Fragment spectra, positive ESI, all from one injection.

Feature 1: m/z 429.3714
121.1004 6 C9H13+
135.0811 18
137.0614 8
137.0963 12 C9H13O+
139.0759 8 C8H11O2+
149.0941 22
151.0746 24 C9H11O2+
159.1138 7
161.0571 7
163.1121 23 C11H15O+
165.0550 8
165.0905 100 C10H13O2+
166.0940 13
167.0710 29
173.0950 7 C12H13O+
175.0752 7 C11H11O2+
177.0921 21
179.1064 6 C11H15O2+
187.1120 6 C13H15O+
189.0904 8 C12H13O2+
189.1267 8 C13H17O+
191.1044 23
193.0848 9
201.1266 9 C14H17O+
203.1074 11
205.1221 10 C13H17O2+
207.1001 9
233.1539 7 C15H21O2+
Annotation: Composition C29H49O2+; not identified further. This scan alone may not settle the call. Elutes at 11.1 min.

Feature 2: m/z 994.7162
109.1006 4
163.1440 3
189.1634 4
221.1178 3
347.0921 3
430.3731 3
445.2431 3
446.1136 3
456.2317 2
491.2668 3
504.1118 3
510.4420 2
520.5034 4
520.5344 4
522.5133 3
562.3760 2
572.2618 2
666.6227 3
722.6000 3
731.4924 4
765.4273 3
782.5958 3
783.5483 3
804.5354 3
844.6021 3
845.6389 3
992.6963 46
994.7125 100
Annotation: Ion formula probably C54H101NNaO13+. Another ion of the same compound would help confirm this. Elutes at 11.3 min.

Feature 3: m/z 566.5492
82.0657 3
85.0288 4 C4H5O2+
102.0315 4
123.0810 4
151.1488 3
181.0830 3
189.0439 3
193.0811 3
230.0124 3
236.2380 6
237.1063 4
251.1224 3
252.2669 9 C17H34N+
252.8431 3
253.2811 4
264.2674 100 C18H34N+
265.2715 19
267.1213 3
281.2943 3
282.2718 11
283.2790 3
309.1228 5
310.3045 3
310.3273 3
311.1068 3
505.3412 3
530.5166 3
548.5305 3
Annotation: C36H72NO3+; most likely C36H71NO3 as [M+H]+. No structure assigned. This scan alone may not settle the call. Elutes at 11.3 min.

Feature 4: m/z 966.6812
121.1109 5
151.1526 8
184.0696 6
197.0801 5 C10H13O4+
247.2403 5
262.2523 7 C18H32N+
263.2523 4
264.2743 27
283.1133 5
359.1577 6
361.2683 7
393.1803 6
425.2025 4
431.3047 5
521.5052 4
533.2450 5
548.5633 5
580.2613 5
610.5995 8
628.5968 100
629.6152 9
630.6139 9
646.6150 6
791.5491 5 C42H79O13+
794.6039 7
952.7056 9
952.7573 6
966.6869 38 C54H96NO13+ precursor
Annotation: Ion formula probably C54H96NO13+. This scan alone may not settle the call. Elutes at 11.3 min.

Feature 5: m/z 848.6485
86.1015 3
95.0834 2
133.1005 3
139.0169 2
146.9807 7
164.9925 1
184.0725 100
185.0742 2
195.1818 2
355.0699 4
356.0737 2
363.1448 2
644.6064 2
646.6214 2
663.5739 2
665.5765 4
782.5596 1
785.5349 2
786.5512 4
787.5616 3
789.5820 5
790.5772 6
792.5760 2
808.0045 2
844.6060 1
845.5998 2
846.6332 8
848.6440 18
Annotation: Tentatively the lipid PC O-42:6 (C50H90NO7P, [M+H]+). This scan alone may not settle the call. Elutes at 11.3 min.

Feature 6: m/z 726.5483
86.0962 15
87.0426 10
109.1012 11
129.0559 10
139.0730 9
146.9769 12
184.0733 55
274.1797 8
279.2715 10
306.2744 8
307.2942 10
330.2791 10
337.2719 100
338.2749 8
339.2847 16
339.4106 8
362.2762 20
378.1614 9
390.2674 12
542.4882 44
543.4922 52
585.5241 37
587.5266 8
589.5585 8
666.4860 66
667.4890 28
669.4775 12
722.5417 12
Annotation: By mass alone: 109.1012 C8H13+, 86.0962 C5H12N+. No confident formula. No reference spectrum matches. Elutes at 11.4 min.

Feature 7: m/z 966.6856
115.0794 5
146.9791 5
262.2519 9 C18H32N+
264.2684 21 C18H34N+
280.2625 6 C18H34NO+
333.0787 5
379.2451 7
392.2891 5
403.2042 6 C30H27O+
428.6831 5
429.1884 5 C24H29O7+
437.2538 7
469.1572 6
587.2642 6
610.5978 11
628.5961 100
628.6697 12
628.7231 5
629.6019 10
629.6299 11
630.6078 7
694.5127 6
714.3150 5
764.5488 7 C40H78NO12+
884.6117 5
952.7103 27
963.6385 6
966.6788 33 C54H96NO13+ precursor
Annotation: Probably Hex2Cer 42:5;O2, C54H95NO13, as [M+H]+. Elutes at 11.4 min.

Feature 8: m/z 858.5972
104.1157 2
109.0757 2
135.1180 3
146.9818 4 C2H5NaO4P+
184.0723 100
185.0752 10
252.2655 2
264.2679 31 C18H34N+
265.2481 2
282.2762 8
502.5074 6
520.5080 32 C34H66NO2+
521.5132 6
526.3308 2
673.5046 8
674.5129 2
675.5310 7
676.5478 6
703.3785 2
797.4868 3
799.5254 7 C45H77NaO8P+
800.5301 8
844.6085 8
854.6938 3
855.6984 5
856.5854 8
856.7142 7
858.6006 10 C48H86NNaO8P+ precursor
Annotation: Ion formula probably C48H86NNaO8P+. Class: Glycerophospholipids. This scan alone may not settle the call. Elutes at 11.4 min.

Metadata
Organism: Homo sapiens
Mass spectrometer: maXis
Method: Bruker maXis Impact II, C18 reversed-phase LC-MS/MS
Clinical group: cystic fibrosis
Material: sputum
Extract: ethyl acetate and methanol
Title: Longitudinal CF Sputum Samples
Keywords: Cystic Fibrosis
